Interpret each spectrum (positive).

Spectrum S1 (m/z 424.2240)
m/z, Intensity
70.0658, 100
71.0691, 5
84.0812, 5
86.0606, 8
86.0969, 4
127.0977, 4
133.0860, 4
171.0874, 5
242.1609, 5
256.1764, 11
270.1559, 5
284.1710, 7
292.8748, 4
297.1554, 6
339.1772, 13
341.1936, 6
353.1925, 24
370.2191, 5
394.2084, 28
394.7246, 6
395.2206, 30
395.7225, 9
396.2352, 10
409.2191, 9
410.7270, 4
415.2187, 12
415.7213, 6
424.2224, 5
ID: Fragments with one fitting formula: 86.0606 C4H8NO+, 84.0812 C5H10N+, 70.0658 C4H8N+. Commonly read as 70.0658 (proline immonium), though other structures fit. No formula scored well. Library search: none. tR 8.2 min.

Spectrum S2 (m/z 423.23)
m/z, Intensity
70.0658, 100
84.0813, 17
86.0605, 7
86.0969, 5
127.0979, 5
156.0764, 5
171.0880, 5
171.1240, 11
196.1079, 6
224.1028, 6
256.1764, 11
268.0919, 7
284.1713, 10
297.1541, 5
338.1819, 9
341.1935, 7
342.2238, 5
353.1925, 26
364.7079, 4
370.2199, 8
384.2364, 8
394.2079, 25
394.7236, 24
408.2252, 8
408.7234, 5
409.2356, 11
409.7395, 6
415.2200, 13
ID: Fragments with one fitting formula: 171.1240 C7H15N4O+, 171.0880 C6H11N4O2+, 127.0979 C5H11N4+, 86.0605 C4H8NO+, 84.0813 C5H10N+, 70.0658 C4H8N+. Commonly read as 84.0813 (lysine or pipecolate immonium), 70.0658 (proline immonium), though other structures fit. No formula scored well. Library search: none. tR 8.3 min.

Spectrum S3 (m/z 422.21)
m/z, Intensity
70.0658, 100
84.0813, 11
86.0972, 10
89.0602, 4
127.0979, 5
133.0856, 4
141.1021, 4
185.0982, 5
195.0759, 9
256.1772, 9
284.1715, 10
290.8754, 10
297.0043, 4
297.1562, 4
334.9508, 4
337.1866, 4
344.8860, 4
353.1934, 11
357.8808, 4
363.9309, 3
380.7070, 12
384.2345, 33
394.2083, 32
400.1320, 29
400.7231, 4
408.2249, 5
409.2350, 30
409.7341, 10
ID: Fragments with one fitting formula: 127.0979 C5H11N4+, 86.0972 C5H12N+, 84.0813 C5H10N+, 70.0658 C4H8N+. Commonly read as 70.0658 (proline immonium), though other structures fit. No formula scored well. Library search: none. tR 8.3 min.

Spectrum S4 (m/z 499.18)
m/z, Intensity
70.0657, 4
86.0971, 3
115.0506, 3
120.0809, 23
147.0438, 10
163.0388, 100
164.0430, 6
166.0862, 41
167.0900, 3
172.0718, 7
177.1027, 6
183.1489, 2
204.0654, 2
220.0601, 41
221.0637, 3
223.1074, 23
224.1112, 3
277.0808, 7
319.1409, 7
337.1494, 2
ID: Fragments with one fitting formula: 172.0718 C6H10N3O3+, 120.0809 C8H10N+. Commonly read as 120.0809 (phenylalanine immonium), though other structures fit. No formula scored well. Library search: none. tR 8.3 min.

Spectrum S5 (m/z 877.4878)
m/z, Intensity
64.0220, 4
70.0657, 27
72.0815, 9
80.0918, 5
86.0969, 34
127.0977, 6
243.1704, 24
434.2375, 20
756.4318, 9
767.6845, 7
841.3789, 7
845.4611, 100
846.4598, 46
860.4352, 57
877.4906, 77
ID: Fragments with one fitting formula: 127.0977 C5H11N4+, 86.0969 C5H12N+, 72.0815 C4H10N+, 70.0657 C4H8N+. Commonly read as 86.0969 (leucine or isoleucine immonium), 70.0657 (proline immonium), though other structures fit. No formula scored well. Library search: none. tR 8.3 min.

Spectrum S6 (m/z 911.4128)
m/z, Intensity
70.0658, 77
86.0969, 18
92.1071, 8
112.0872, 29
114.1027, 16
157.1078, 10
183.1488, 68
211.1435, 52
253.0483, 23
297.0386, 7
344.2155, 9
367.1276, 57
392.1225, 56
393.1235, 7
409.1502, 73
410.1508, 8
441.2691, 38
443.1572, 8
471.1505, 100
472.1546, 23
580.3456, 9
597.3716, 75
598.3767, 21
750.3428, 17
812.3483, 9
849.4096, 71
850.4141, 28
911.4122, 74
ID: Fragments with one fitting formula: 114.1027 C5H12N3+, 112.0872 C5H10N3+, 86.0969 C5H12N+, 70.0658 C4H8N+. Commonly read as 86.0969 (leucine or isoleucine immonium), 70.0658 (proline immonium), though other structures fit. No formula scored well. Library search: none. tR 8.3 min.

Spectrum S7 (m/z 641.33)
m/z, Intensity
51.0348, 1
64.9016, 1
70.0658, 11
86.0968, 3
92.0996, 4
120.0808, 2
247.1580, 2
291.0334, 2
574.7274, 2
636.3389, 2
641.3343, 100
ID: Fragments with one fitting formula: 120.0808 C8H10N+, 86.0968 C5H12N+, 70.0658 C4H8N+. Commonly read as 120.0808 (phenylalanine immonium), 86.0968 (leucine or isoleucine immonium), 70.0658 (proline immonium), though other structures fit. No formula scored well. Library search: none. tR 8.4 min.

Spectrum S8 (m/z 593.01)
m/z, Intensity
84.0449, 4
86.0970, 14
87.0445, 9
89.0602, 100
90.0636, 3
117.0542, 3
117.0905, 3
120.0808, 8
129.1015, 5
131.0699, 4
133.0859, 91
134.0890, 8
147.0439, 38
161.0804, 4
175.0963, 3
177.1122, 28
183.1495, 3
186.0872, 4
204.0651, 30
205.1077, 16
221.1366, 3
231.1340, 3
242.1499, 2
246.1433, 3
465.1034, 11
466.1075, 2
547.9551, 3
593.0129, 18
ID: Fragments with one fitting formula: 133.0859 C6H13O3+, 120.0808 C8H10N+, 89.0602 C4H9O2+, 87.0445 C4H7O2+, 86.0970 C5H12N+. Commonly read as 133.0859 (polyethylene glycol unit), 89.0602 (polyethylene glycol unit), though other structures fit. No formula scored well. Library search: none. tR 8.2 min.

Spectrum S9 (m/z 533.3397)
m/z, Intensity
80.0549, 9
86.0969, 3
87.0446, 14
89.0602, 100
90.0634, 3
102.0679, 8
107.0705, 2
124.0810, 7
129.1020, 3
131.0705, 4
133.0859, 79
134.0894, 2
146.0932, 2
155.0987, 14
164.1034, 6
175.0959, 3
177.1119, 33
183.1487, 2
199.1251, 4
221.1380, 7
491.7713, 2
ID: Fragments with one fitting formula: 133.0859 C6H13O3+, 89.0602 C4H9O2+, 87.0446 C4H7O2+. Commonly read as 133.0859 (polyethylene glycol unit), 89.0602 (polyethylene glycol unit), though other structures fit. No formula scored well. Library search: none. tR 8.3 min.

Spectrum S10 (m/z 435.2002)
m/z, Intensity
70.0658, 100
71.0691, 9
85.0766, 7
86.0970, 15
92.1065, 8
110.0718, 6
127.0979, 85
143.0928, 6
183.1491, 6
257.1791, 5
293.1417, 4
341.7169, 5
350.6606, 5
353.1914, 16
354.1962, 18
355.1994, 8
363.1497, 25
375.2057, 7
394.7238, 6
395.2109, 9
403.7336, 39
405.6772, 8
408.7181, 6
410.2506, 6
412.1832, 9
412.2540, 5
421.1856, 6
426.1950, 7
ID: Fragments with one fitting formula: 143.0928 C5H11N4O+, 127.0979 C5H11N4+, 110.0718 C5H8N3+, 86.0970 C5H12N+, 85.0766 C4H9N2+, 70.0658 C4H8N+. Commonly read as 86.0970 (leucine or isoleucine immonium), 70.0658 (proline immonium), though other structures fit. No formula scored well. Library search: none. tR 8.4 min.

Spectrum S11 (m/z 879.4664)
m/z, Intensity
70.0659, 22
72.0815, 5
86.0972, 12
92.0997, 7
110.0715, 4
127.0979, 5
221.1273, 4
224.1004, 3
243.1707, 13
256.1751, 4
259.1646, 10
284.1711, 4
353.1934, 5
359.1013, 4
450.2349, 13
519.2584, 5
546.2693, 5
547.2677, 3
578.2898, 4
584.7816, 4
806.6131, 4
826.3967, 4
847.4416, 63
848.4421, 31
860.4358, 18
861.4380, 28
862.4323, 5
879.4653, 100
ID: Fragments with one fitting formula: 127.0979 C5H11N4+, 110.0715 C5H8N3+, 86.0972 C5H12N+, 72.0815 C4H10N+. Commonly read as 86.0972 (leucine or isoleucine immonium), though other structures fit. No formula scored well. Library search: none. tR 8.2 min.

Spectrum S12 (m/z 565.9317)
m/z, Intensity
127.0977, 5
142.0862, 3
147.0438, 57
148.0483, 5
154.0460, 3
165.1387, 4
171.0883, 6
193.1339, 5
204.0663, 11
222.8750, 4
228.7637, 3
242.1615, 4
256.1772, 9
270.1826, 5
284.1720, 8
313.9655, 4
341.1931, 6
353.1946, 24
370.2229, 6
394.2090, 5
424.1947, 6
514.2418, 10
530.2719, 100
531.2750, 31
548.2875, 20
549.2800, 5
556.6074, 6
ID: Fragments with one fitting formula: 171.0883 C6H11N4O2+, 127.0977 C5H11N4+. No formula scored well. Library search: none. tR 8.3 min.

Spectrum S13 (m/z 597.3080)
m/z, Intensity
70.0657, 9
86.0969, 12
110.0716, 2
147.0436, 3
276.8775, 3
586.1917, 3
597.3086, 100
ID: Fragments with one fitting formula: 110.0716 C5H8N3+, 86.0969 C5H12N+, 70.0657 C4H8N+. Commonly read as 110.0716 (histidine immonium), 86.0969 (leucine or isoleucine immonium), 70.0657 (proline immonium), though other structures fit. No formula scored well. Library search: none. tR 8.3 min.

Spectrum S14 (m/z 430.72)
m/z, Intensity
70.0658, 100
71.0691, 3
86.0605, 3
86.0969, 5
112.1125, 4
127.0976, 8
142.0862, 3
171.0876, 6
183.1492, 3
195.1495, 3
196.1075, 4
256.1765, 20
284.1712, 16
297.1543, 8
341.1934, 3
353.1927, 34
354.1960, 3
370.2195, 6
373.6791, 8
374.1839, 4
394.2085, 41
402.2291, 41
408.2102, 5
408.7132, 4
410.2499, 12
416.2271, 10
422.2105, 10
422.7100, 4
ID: Fragments with one fitting formula: 171.0876 C6H11N4O2+, 86.0969 C5H12N+, 70.0658 C4H8N+. Commonly read as 70.0658 (proline immonium), though other structures fit. No formula scored well. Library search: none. tR 8.3 min.

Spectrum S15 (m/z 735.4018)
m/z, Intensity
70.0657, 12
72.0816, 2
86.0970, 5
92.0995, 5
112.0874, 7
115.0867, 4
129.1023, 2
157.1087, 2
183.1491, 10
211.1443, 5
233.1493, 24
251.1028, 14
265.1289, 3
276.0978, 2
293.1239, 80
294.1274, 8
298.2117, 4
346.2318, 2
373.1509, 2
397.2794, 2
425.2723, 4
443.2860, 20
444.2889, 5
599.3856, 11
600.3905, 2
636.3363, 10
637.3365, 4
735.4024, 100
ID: Fragments with one fitting formula: 115.0867 C5H11N2O+, 112.0874 C5H10N3+, 86.0970 C5H12N+, 70.0657 C4H8N+. Commonly read as 70.0657 (proline immonium), though other structures fit. No formula scored well. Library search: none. tR 8.2 min.

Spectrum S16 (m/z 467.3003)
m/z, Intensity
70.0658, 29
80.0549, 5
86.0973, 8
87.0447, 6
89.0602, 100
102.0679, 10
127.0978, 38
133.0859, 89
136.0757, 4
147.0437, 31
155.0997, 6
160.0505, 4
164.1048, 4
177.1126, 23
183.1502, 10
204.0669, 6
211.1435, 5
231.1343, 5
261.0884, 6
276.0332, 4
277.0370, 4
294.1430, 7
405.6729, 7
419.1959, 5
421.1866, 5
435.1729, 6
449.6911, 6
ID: Fragments with one fitting formula: 133.0859 C6H13O3+, 127.0978 C5H11N4+, 89.0602 C4H9O2+, 87.0447 C4H7O2+, 70.0658 C4H8N+. Commonly read as 133.0859 (polyethylene glycol unit), 89.0602 (polyethylene glycol unit), 70.0658 (proline immonium), though other structures fit. No formula scored well. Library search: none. tR 8.2 min.

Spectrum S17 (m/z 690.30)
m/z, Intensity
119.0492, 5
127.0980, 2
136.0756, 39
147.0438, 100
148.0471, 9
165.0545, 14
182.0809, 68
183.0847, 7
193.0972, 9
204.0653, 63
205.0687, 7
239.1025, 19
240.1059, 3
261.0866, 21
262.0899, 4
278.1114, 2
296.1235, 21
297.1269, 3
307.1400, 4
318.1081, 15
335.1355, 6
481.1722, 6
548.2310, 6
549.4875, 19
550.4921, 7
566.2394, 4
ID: No formula scored well. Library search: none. tR 8.2 min.

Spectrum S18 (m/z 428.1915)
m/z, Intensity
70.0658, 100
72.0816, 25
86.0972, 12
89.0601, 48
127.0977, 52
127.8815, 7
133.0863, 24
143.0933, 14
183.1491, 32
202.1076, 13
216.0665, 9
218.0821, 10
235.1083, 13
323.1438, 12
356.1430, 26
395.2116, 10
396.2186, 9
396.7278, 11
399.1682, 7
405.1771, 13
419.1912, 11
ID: Fragments with one fitting formula: 143.0933 C5H11N4O+, 133.0863 C6H13O3+, 127.0977 C5H11N4+, 89.0601 C4H9O2+, 86.0972 C5H12N+, 70.0658 C4H8N+. Commonly read as 133.0863 (polyethylene glycol unit), 89.0601 (polyethylene glycol unit), 70.0658 (proline immonium), though other structures fit. No formula scored well. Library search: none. tR 8.1 min.

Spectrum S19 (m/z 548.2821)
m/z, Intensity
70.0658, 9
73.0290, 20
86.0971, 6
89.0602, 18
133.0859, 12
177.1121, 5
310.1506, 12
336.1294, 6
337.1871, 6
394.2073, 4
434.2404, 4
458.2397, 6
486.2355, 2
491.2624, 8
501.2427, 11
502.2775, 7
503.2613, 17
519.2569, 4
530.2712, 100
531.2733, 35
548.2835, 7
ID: Fragments with one fitting formula: 133.0859 C6H13O3+, 89.0602 C4H9O2+, 86.0971 C5H12N+, 73.0290 C3H5O2+, 70.0658 C4H8N+. Commonly read as 89.0602 (polyethylene glycol unit), though other structures fit. No formula scored well. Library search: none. tR 8.3 min.

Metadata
Sample origin: Theonella swinhoei
MS platform: Q Exactive
Preparation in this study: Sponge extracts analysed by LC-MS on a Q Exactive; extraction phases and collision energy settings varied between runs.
Material: sponge tissue
Data set: Theonella swinhoei (white chemotype)
